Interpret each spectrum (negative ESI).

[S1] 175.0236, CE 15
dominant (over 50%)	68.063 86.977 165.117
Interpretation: Ion formula probably C6H7O6-. A better scan would help confirm this. Much of the strong signal is not assigned to this ion. The spectrum may be mixed. Observed at 4.1 min.

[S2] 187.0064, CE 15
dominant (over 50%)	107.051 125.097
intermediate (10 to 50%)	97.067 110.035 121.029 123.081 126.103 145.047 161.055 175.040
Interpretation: Composition C7H7O4S-; not identified further. A better scan would help confirm this. Much of the strong signal is not assigned to this ion. The spectrum may be mixed. Observed at 4.1 min.

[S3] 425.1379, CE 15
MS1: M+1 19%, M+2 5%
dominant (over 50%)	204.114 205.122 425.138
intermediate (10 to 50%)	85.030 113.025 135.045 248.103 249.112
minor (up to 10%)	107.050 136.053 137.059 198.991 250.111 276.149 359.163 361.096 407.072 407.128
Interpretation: Candidate ion formulas, none certain: C22H22ClN4O3- (94% of fragment height). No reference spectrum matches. Observed at 4.0 min.

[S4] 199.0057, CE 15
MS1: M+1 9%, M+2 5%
dominant (over 50%)	119.050 [C8H7O- (SO3 lost)]
minor (up to 10%)	93.036 [C6H5O-] 120.053 121.065 151.898
Interpretation: Ion C8H7O4S-, likely [M-H]- of C8H8O4S; structure open. (p = 0.80). Observed at 3.9 min.
Possible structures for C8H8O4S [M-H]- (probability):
  4-vinylphenol sulfate, C=Cc1ccc(OS(=O)(=O)O)cc1 (0.21)
  other (0.79)

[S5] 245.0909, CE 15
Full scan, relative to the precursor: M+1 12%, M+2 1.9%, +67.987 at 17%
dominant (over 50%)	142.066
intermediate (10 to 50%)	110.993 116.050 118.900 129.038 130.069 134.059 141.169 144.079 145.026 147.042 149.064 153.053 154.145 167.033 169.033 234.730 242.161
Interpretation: Ion formula probably C13H13N2O3-. A better scan would help confirm this. Much of the strong signal is not assigned to this ion. Observed at 3.9 min.

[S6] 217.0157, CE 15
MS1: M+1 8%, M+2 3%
dominant (over 50%)	137.060 [C8H9O2- (SO3 lost)]
intermediate (10 to 50%)	122.036 138.061
minor (up to 10%)	113.926 116.051 121.029 127.056 138.908 155.912 174.067 175.074 176.966 179.225 188.049 210.850 211.145 213.175 217.016 [precursor]
Interpretation: Ion C8H9O5S-, likely [M-H]- of C8H10O5S; structure open. Likely class: Organic sulfuric acids and derivatives. A better scan would help confirm this. (p = 0.92). Observed at 4.2 min.
Possible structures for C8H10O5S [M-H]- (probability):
  (5-ethyl-2-hydroxyphenyl)oxidanesulfonic acid, CCc1ccc(O)c(OS(=O)(=O)O)c1 (0.14)
  2-methoxy-4-methylphenol sulfate, COc1cc(C)ccc1OS(=O)(=O)O (0.07)
  other (0.79)

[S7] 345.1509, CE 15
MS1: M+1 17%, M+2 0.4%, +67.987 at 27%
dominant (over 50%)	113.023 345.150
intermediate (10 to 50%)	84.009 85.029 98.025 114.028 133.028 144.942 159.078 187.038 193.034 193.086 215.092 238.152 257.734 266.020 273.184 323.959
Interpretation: No confident formula. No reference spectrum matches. Observed at 4.1 min.

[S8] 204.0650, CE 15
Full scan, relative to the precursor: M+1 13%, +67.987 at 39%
dominant (over 50%)	121.066 [C8H9O- (C3HNO2 lost)] 124.015 160.073 176.029
intermediate (10 to 50%)	103.055 [C8H7-] 107.051 [C7H7O- (C4H3NO2 lost)] 149.048
Interpretation: Ion C11H10NO3-, likely [M-H]- of C11H11NO3; structure open. A better scan would help confirm this. (p = 0.91). Observed at 4.0 min.
Possible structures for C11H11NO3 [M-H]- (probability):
  N-Cinnamoylglycine, O=C(O)CNC(=O)C=Cc1ccccc1 (0.18)
  other (0.82)

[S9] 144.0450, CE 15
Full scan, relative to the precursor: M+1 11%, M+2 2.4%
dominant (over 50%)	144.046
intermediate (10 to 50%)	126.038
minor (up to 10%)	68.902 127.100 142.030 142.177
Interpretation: Ion C9H6NO-, likely [M-H]- of C9H7NO; structure open. Observed at 3.9 min.

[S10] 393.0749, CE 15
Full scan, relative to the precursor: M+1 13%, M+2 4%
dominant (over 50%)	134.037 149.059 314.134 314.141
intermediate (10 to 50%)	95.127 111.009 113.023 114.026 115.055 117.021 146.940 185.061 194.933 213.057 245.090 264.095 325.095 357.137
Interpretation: No confident formula. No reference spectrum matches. Observed at 3.8 min.

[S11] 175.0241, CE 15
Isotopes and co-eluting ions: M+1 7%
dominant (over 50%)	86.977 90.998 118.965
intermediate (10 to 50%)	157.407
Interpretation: Ion formula probably C6H7O6-. May be an in-source fragment. Much of the strong signal is not assigned to this ion. Observed at 3.9 min.

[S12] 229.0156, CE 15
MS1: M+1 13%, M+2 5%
dominant (over 50%)	134.036
intermediate (10 to 50%)	123.009 149.062 [C9H9O2- (SO3 lost)]
minor (up to 10%)	73.924 106.045 107.047 134.099 135.043 135.973 140.927 148.040 150.056 150.064 156.139 188.044 199.006 [C8H7O4S- (CH2O lost)] 202.052 216.002
Interpretation: Ion C9H9O5S-, likely [M-H]- of C9H10O5S; structure open. A better scan would help confirm this. (p = 0.89). Observed at 3.9 min.
Possible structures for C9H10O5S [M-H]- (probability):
  CC=Cc1cc(O)cc(OS(=O)(=O)O)c1 (in silico) (0.11)
  other (0.89)

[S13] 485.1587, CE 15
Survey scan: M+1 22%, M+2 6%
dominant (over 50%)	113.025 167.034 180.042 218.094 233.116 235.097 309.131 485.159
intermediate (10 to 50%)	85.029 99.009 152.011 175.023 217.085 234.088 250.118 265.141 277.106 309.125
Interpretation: Neutral losses: C6H8O6 to 309.125. No confident formula. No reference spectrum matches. Observed at 4.3 min.

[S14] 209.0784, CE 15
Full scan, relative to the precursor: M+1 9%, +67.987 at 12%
dominant (over 50%)	141.092 [C8H13O2- (CHNaO2 lost)] 209.078 [precursor]
minor (up to 10%)	77.040 113.062 137.060 139.076 [C8H11O2- (CH3NaO2 lost)] 141.016 142.091 142.096 161.056 165.088 165.092 181.085 [C8H14NaO3- (CO lost)] 184.104 191.072
Interpretation: Ion C9H14NaO4-, likely [M+Na-2H]- of C9H16O4; structure open. This ion alone may not settle the call. (p = 0.89). Observed at 4.3 min.

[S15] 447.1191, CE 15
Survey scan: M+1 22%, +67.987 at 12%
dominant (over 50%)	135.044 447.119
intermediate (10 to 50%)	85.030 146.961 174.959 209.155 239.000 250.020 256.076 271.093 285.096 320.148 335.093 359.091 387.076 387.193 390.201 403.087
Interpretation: No confident formula. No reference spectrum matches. Observed at 4.1 min.

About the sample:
Instrument: Waters SYNAPT G2-S
